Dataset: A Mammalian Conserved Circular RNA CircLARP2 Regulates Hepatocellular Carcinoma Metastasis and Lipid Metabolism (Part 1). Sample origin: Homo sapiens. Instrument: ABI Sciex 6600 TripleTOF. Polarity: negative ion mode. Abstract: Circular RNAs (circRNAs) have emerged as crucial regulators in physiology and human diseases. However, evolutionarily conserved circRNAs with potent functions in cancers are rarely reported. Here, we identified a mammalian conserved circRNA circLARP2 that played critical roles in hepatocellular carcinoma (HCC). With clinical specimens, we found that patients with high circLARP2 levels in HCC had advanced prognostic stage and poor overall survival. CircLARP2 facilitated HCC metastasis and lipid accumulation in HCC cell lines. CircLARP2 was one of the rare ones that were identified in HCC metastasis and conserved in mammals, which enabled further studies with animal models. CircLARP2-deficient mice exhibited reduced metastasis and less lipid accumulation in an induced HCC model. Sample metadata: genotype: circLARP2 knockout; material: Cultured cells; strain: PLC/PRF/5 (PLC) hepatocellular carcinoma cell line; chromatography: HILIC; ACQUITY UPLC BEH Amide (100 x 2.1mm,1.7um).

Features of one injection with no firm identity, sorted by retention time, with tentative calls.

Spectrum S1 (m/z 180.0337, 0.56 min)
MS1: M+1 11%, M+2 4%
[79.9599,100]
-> Composition C5H10NO4S-; not identified further. This scan alone may not settle the call. Much of the strong signal is not assigned to this ion.

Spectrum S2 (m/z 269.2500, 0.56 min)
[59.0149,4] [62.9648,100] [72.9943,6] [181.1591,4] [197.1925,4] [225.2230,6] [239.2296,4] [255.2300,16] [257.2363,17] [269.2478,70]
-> Tentative composition C17H33O2-. Much of the strong signal is not assigned to this ion. The spectrum may be mixed.

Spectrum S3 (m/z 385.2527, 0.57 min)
[41.9980,6](CNO-) [74.0268,52] [111.0564,6](C5H7N2O-) [154.9749,9] [238.2526,9](C16H32N- (C4H5NO3S lost)) [250.2575,9] [279.2322,70](C18H31O2- (C2H6N2OS lost)) [307.2762,100](C19H35N2O- (CH2O2S lost)) [339.2657,21](C19H35N2O3- (CH2S lost)) [351.2651,19](C20H35N2O3- (H2S lost))
-> Ion C20H37N2O3S-, likely [M-H]- of C20H38N2O3S; structure open. This scan alone may not settle the call. Confidence 0.80.

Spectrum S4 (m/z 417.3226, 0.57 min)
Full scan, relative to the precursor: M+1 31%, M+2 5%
[59.0127,100](C2H3O2-) [167.0090,2] [239.2362,3] [407.2584,3]
-> Tentative composition C23H45O6-. Confidence 0.53.

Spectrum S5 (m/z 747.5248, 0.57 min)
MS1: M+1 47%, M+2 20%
[255.2323,53](C16H31O2-) [281.2504,67](C18H33O2-) [283.2381,19] [284.2488,36] [303.2353,19](C20H31O2-) [327.2257,99] [328.2382,100] [436.2728,19] [436.2904,24] [483.1570,27]
-> Tentative composition C40H76O10P-.

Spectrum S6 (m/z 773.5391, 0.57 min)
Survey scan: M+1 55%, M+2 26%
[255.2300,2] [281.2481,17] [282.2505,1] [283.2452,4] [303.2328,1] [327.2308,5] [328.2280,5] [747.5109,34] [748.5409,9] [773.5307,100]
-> Tentative composition C42H78O10P-.

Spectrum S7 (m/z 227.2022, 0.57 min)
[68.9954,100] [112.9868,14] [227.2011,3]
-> Ion C14H27O2-, likely [M-H]- of C14H28O2; structure open. Much of the strong signal is not assigned to this ion.

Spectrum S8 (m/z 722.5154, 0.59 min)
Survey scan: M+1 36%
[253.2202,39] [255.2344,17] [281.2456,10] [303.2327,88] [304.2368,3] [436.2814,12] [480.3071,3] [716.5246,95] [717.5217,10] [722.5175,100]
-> Composition C41H73NO7P-; not identified further.

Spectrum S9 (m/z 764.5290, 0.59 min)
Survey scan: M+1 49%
[255.2299,10] [281.2433,12] [283.2569,7] [303.2352,36](C20H31O2-) [327.2281,37](C15H36O5P-) [690.5004,33] [744.5324,9] [746.5121,56](C43H73NO7P- (H2O lost)) [747.5221,8] [764.5214,100](precursor)
-> A weak lead: PE 38:5, C43H76NO8P, [M-H]-. This scan alone may not settle the call. Confidence 0.69.

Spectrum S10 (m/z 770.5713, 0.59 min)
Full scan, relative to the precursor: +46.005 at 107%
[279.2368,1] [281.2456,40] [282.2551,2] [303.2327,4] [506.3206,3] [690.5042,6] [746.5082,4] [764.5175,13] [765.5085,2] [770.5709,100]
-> Composition C43H81NO8P-; not identified further.

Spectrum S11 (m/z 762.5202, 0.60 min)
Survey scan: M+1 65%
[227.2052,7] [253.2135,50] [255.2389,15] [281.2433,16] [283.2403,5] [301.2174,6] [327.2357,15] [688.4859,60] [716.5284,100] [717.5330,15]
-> Tentative composition C41H78ClNO7P-. This ion alone may not settle the call.

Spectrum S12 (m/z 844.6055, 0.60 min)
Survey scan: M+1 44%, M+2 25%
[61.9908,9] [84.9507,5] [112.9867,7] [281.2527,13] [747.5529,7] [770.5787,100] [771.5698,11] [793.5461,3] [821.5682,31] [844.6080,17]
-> Composition C46H87NO10P-; not identified further.

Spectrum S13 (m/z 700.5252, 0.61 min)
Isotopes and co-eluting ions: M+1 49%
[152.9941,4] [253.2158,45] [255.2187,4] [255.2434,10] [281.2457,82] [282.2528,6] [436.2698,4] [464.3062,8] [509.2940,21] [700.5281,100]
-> Composition C39H75NO7P-; not identified further. This scan alone may not settle the call.

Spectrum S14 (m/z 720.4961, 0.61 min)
[227.2010,15](C14H27O2-) [241.2114,10] [253.2091,26] [255.2299,10] [281.2504,21](C18H33O2-) [301.2199,90](C20H29O2-) [646.4139,15] [700.5207,21] [702.5305,74] [720.4908,100](precursor)
-> A weak lead: PE O-36:6, C41H72NO7P, [M-H]-. This scan alone may not settle the call. Confidence 0.69.

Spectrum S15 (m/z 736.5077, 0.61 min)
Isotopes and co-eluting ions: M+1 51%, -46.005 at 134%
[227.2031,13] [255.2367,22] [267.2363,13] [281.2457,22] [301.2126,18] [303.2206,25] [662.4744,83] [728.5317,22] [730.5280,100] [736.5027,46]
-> Tentative composition C38H75NO10P-. This ion alone may not settle the call.

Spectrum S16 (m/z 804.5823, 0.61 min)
[61.9886,6] [255.2277,4] [267.2340,7](C17H31O2-) [281.2527,6] [303.2279,6] [662.4636,10] [730.5356,100](C40H77NO8P- (C3H6O2 lost)) [731.5576,10](C41H80O8P- (C2H3NO2 lost)) [736.4951,9] [804.5804,19](precursor)
-> Tentative composition C43H83NO10P-. Likely class: Glycerophospholipids. Confidence 0.68.

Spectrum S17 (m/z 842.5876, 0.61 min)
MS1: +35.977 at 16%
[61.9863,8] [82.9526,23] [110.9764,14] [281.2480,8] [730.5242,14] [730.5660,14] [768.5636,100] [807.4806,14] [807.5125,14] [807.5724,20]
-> Tentative composition C46H85NO10P-.

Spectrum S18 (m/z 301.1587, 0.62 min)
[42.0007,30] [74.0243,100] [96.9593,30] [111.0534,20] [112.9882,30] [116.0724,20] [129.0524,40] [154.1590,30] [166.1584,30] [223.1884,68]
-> Small ions: 154.1590 C10H20N-, 116.0724 C5H10NO2-, 74.0243 C2H4NO2-. Commonly read as 74.0243 (glycinate), though other structures fit. No confident formula. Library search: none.

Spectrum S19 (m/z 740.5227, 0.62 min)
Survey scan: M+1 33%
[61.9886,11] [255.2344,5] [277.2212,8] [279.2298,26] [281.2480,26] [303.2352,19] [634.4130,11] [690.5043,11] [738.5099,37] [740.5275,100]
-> Tentative composition C41H75NO8P-.

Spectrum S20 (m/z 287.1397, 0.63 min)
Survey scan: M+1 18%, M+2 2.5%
[91.0568,20] [109.0795,33] [111.0208,23](C4H3N2O2- (C12H16O lost)) [117.0356,100](C8H5O- (C8H14N2O2 lost)) [137.0698,73] [149.0399,38] [154.0735,32] [167.0815,16](C8H11N2O2- (C8H8O lost)) [169.0945,39] [171.0920,20](C11H11N2- (C5H8O3 lost))
-> Tentative composition C16H19N2O3-. Confidence 0.78.

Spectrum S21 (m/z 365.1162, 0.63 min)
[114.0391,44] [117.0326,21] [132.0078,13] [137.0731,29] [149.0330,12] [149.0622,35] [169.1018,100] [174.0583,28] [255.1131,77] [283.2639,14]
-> Ranked ion formulas (unconfirmed): C17H21N2O5S- (87% of fragment height). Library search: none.

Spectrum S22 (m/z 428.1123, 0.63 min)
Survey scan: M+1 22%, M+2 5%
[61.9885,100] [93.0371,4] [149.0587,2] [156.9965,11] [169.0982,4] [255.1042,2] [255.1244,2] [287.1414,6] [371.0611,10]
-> Ranked ion formulas (unconfirmed): C17H22N3O8S- (97% of fragment height). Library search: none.

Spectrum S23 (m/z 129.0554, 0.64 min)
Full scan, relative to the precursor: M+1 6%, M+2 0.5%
[67.0197,100](C4H3O- (C2H6O2 lost)) [69.0350,100](C4H5O- (C2H4O2 lost)) [83.0499,100](C5H7O- (CH2O2 lost))
-> Composition C6H9O3-; not identified further. Confidence 1.00.

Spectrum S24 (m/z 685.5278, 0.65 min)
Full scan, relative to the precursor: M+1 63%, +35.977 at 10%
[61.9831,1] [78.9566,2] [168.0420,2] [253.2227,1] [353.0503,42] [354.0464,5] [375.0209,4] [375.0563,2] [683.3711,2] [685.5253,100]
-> Tentative composition C38H74N2O6P-. This scan alone may not settle the call.

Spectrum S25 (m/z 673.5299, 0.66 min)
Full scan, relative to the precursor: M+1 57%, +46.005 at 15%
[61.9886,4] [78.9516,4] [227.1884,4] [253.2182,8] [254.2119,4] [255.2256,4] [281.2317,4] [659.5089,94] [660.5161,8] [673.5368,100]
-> Ranked ion formulas (unconfirmed): C37H74N2O6P- (81% of fragment height). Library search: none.

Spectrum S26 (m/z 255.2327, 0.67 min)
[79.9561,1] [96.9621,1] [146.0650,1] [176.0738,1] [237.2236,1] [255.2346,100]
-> Composition C16H31O2-; not identified further. Possibly formed in the source.

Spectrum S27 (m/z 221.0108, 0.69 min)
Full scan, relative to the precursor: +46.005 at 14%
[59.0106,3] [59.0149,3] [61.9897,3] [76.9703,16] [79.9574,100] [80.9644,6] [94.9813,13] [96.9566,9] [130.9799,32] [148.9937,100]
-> Likely inorganic or metal-containing ion. Confidence 0.65.

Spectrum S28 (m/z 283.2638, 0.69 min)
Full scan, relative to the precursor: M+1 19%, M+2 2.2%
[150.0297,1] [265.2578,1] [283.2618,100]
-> Composition C18H35O2-; not identified further. This scan alone may not settle the call.

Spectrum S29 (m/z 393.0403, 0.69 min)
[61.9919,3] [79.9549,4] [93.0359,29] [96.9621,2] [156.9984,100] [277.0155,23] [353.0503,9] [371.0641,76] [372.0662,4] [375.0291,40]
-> Composition C19H14NaO6S-; not identified further. This ion alone may not settle the call. Much of the strong signal is not assigned to this ion. The spectrum may be mixed.

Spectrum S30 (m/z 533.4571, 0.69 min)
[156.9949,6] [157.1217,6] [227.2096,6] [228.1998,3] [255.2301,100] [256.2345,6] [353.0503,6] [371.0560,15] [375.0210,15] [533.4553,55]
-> Tentative composition C34H61O4-. This scan alone may not settle the call. Much of the strong signal is not assigned to this ion.

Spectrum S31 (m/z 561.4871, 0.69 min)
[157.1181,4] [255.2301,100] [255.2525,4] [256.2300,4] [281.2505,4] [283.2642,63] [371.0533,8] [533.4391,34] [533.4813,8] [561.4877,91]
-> Tentative composition C36H65O4-. This scan alone may not settle the call.

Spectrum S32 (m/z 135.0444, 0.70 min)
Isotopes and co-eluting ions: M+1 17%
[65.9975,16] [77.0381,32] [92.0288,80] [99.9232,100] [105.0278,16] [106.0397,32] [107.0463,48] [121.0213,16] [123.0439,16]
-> Ion C8H7O2-, likely [M-H]- of C8H8O2; structure open. Much of the strong signal is not assigned to this ion.

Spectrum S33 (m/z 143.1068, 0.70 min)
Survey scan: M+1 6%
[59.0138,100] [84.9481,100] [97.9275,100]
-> Tentative composition C8H15O2-. Much of the strong signal is not assigned to this ion.

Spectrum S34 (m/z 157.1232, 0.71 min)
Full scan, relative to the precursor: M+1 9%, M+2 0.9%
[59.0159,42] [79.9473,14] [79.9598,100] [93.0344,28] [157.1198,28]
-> Composition C9H17O2-; not identified further. This scan alone may not settle the call. Much of the strong signal is not assigned to this ion.
